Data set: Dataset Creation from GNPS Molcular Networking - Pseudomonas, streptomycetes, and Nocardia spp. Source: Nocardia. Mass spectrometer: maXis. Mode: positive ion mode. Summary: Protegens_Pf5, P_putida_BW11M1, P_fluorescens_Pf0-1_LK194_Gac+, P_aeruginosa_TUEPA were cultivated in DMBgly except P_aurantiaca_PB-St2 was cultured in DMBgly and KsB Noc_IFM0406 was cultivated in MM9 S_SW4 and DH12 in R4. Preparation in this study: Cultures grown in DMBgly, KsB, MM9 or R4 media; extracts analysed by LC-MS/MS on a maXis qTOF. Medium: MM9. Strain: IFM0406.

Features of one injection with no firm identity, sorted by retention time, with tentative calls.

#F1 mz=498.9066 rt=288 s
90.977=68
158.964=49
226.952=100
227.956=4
Likely salt cluster ion: C7H3O10F6Na6+.

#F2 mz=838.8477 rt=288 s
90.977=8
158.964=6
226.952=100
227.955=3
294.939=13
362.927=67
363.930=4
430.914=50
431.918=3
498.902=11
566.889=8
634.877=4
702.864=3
Likely salt cluster ion: C12H8O20F6Na11+.

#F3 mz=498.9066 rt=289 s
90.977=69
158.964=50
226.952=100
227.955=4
Likely salt cluster ion: C7H3O10F6Na6+.

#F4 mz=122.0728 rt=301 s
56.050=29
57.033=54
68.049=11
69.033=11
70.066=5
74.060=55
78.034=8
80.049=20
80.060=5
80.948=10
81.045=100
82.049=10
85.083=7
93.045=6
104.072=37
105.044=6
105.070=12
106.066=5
Best ion formula, uncertain: C6H8N3+.

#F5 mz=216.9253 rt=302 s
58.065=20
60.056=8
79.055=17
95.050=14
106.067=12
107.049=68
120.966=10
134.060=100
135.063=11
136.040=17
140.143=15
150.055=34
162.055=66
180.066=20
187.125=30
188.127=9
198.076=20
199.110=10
Likely salt cluster ion: C2O2ClF3Na3+. A better scan would help confirm this.

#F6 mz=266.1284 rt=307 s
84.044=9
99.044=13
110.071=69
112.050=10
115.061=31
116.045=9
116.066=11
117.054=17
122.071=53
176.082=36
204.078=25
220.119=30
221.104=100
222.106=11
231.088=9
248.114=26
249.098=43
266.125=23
Losses from the precursor: NH3 to 249.098, CH3NO to 221.104. Fragment formulas: 221.104 C10H13N4O2+, 110.071 C5H8N3+. Ion C11H16N5O3+, likely [M+H]+ of C11H15N5O3; structure open. Class: Carboxylic acids and derivatives.
Ranked candidates: NC(=O)CCC1NC(=O)C(Cc2cnc[nH]2)NC1=O as [M+H]+ (in silico): 0.19; glutaminylhistidine, NC(=O)CCC(N)C(=O)NC(Cc1cnc[nH]1)C(=O)O as [M+H-H2O]+: 0.04; none of these: 0.77

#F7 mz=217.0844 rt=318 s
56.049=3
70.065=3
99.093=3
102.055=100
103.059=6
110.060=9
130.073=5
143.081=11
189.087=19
Losses from the precursor: CO to 189.087, C2H2O3 to 143.081. Peaks explained: 189.087 C7H13N2O4+, 143.081 C6H11N2O2+, 110.060 C6H8NO+, 102.055 C4H8NO2+. Ion C8H13N2O5+, likely [M+H]+ of C8H12N2O5; structure open. Class: Carboxylic acids and derivatives.
Ranked candidates: 2-[4-(carboxymethyl)-3-oxopiperazin-1-yl]acetic acid, O=C(O)CN1CCN(CC(=O)O)C(=O)C1 as [M+H]+: 0.22; Ethylenediaminetriacetic acid, O=C(O)CNCCN(CC(=O)O)CC(=O)O as [M+H-H2O]+: 0.11; none of these: 0.67

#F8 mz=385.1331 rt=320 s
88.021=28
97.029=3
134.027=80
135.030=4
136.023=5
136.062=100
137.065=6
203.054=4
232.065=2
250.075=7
Main product ions: 136.062 C5H6N5+, 134.027 C4H8NO2S+, 88.021 C3H6NS+. Tentatively S-adenosylhomocysteine, Nc1ncnc2c1ncn2C1OC(CSCCC(N)C(=O)O)C(O)C1O (C14H20N6O5S, [M+H]+). Class: 5'-deoxyribonucleosides.
Ranked candidates for C14H20N6O5S [M+H]+: S-adenosylhomocysteine, Nc1ncnc2c1ncn2C1OC(CSCCC(N)C(=O)O)C(O)C1O: 0.68; none of these: 0.32

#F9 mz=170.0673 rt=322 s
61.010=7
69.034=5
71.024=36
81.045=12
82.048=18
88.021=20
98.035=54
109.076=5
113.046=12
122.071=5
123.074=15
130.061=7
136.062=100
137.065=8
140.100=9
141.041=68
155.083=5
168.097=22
Best ion formula, uncertain: C4H12NO6+. Much of the strong signal is not assigned to this ion.

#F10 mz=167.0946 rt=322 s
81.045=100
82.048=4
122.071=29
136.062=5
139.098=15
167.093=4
Losses from the precursor: CO to 139.098, CH3NO to 122.071. Fragments: 139.098 C6H11N4+, 122.071 C6H8N3+, 81.045 C4H5N2+. Tentatively 4-amino-5-formamidomethyl-2-methylpyrimidine, Cc1ncc(CNC=O)c(N)n1 (C7H10N4O, [M+H]+). Class: Diazines.
Ranked candidates for C7H10N4O [M+H]+: 4-amino-5-formamidomethyl-2-methylpyrimidine, Cc1ncc(CNC=O)c(N)n1: 0.65; none of these: 0.35

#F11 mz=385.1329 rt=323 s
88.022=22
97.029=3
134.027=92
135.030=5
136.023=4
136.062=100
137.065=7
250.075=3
Main product ions: 136.062 C5H6N5+, 134.027 C4H8NO2S+. Tentatively S-adenosylhomocysteine, Nc1ncnc2c1ncn2C1OC(CSCCC(N)C(=O)O)C(O)C1O (C14H20N6O5S, [M+H]+). Class: 5'-deoxyribonucleosides.
Ranked candidates for C14H20N6O5S [M+H]+: S-adenosylhomocysteine, Nc1ncnc2c1ncn2C1OC(CSCCC(N)C(=O)O)C(O)C1O: 0.69; none of these: 0.31

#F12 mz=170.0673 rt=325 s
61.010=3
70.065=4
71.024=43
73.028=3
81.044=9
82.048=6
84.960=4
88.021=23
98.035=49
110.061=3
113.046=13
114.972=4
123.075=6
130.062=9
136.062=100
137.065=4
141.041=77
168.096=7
Best ion formula, uncertain: C4H12NO6+. Much of the strong signal is not assigned to this ion.

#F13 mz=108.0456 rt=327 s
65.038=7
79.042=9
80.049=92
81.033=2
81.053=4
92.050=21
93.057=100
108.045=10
Losses from the precursor: CO to 80.049. Composition C6H6NO+; not identified further.

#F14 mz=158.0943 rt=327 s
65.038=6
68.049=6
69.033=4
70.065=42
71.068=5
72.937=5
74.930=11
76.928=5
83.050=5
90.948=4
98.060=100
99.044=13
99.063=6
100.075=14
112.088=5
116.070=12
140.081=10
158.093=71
Losses from the precursor: H2O to 140.081. Peaks explained: 98.060 C5H8NO+, 70.065 C4H8N+. Ion C6H12N3O2+, likely [M+H]+ of C6H11N3O2; structure open.

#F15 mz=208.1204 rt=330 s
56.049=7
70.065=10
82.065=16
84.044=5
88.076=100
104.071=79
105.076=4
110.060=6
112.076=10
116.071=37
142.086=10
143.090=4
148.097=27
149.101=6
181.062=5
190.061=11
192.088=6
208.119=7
Losses from the precursor: C2H4O2 to 148.097. Fragments: 148.097 C6H14NO3+, 116.071 C5H10NO2+, 104.071 C4H10NO2+, 88.076 C4H10NO+. Ion C8H18NO5+, likely [M+H]+ of C8H17NO5; structure open. Class: Carboxylic acids and derivatives.

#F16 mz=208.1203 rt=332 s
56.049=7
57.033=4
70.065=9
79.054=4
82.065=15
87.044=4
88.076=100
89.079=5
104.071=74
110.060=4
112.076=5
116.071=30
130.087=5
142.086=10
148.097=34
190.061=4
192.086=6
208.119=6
Losses from the precursor: C2H4O2 to 148.097. Assigned ions: 104.071 C4H10NO2+, 88.076 C4H10NO+. Ion C8H18NO5+, likely [M+H]+ of C8H17NO5; structure open. Class: Carboxylic acids and derivatives.

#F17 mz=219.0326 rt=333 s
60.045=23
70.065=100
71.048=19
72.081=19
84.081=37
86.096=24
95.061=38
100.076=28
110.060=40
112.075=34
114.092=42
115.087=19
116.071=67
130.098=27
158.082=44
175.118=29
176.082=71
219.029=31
Not annotated.

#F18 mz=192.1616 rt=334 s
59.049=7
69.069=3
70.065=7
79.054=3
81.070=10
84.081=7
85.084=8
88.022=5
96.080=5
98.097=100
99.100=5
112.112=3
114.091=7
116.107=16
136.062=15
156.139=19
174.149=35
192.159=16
Losses from the precursor: H2O to 174.149, 2 H2O to 156.139. [M+H]+ of C9H21NO3, probably Triisopropanolamine, CC(O)CN(CC(C)O)CC(C)O. Class: Organonitrogen compounds.
Ranked candidates for C9H21NO3 [M+H]+: Triisopropanolamine, CC(O)CN(CC(C)O)CC(C)O: 0.84; none of these: 0.16

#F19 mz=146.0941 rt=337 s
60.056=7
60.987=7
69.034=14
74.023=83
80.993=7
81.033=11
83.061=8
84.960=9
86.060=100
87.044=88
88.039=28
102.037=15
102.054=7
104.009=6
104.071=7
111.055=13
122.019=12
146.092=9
Losses from the precursor: H2O + NH3 to 111.055. Best ion formula, uncertain: C5H12N3O2+. This spectrum alone may not be enough to confirm it.
Ranked candidates for C5H11N3O2 [M+H]+: 4-guanidinobutanoic acid, NC(N)=NCCCC(=O)O: 0.29; none of these: 0.71

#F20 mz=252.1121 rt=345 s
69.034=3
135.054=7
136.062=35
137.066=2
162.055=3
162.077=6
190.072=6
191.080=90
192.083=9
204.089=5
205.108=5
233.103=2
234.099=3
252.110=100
Fragments: 204.089 C9H10N5O+, 190.072 C8H8N5O+, 162.077 C7H8N5+, 136.062 C5H6N5+. Best ion formula, uncertain: C10H14N5O3+.

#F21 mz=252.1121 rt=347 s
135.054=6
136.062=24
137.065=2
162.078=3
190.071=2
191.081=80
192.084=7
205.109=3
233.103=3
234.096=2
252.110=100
Fragment formulas: 162.078 C7H8N5+, 136.062 C5H6N5+. Best ion formula, uncertain: C10H14N5O3+.

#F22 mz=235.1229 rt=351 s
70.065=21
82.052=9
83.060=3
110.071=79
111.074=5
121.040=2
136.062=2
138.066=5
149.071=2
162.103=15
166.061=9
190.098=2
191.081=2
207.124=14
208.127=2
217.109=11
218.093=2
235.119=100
Assigned ions: 110.071 C5H8N3+, 70.065 C4H8N+. [M+H]+ of C11H14N4O2, probably Cyclo(his-pro), O=C1C(Cc2cnc[nH]2)N=C(O)C2CCCN12. Class: Carboxylic acids and derivatives.
Ranked candidates for C11H14N4O2 [M+H]+: Cyclo(his-pro), O=C1C(Cc2cnc[nH]2)N=C(O)C2CCCN12: 0.88; none of these: 0.12

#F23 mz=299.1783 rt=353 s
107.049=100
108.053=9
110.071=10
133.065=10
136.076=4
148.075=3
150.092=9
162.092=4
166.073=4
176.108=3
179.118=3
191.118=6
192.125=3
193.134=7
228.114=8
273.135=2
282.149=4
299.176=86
Fragment formulas: 150.092 C9H12NO+, 133.065 C9H9O+, 107.049 C7H7O+. Best ion formula, uncertain: C18H23N2O2+.

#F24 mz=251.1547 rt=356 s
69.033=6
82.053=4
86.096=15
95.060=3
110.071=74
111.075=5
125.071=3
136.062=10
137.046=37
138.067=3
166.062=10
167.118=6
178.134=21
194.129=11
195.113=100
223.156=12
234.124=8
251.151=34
Peaks explained: 195.113 C10H15N2O2+, 110.071 C5H8N3+. Ion C12H19N4O2+, likely [M+H]+ of C12H18N4O2; structure open. Class: Carboxylic acids and derivatives.
Ranked candidates for C12H18N4O2 [M+H]+: Cyclo(histidyl-leucyl), CC(C)CC1NC(=O)C(Cc2cnc[nH]2)NC1=O: 0.37; none of these: 0.63

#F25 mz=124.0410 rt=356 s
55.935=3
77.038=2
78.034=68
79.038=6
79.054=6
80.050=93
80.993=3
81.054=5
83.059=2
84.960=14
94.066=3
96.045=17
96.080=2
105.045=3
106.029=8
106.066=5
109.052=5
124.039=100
Losses from the precursor: CO to 96.045, CO2 to 80.050, CH2O2 to 78.034. Best ion formula, uncertain: C6H6NO2+. A better scan would help confirm this.
Ranked candidates for C6H5NO2 [M+H]+: nicotinic acid, O=C(O)c1cccnc1: 0.23; none of these: 0.77
